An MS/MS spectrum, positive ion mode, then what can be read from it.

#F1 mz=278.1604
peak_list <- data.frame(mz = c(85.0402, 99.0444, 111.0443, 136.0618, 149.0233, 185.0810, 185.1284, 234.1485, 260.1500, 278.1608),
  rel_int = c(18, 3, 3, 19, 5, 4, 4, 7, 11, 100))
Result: Best ion formula, uncertain: C12H24NO6+. Another ion of the same compound would help confirm this. Elutes at 2.0 min.

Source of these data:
Listed for the study as a whole: Homo sapiens, environmental samples
Mass spectrometer: Orbitrap (Q-Exactive)
Preparation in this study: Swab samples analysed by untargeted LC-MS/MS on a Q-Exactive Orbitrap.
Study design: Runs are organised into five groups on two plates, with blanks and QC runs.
Material: swab
Accession: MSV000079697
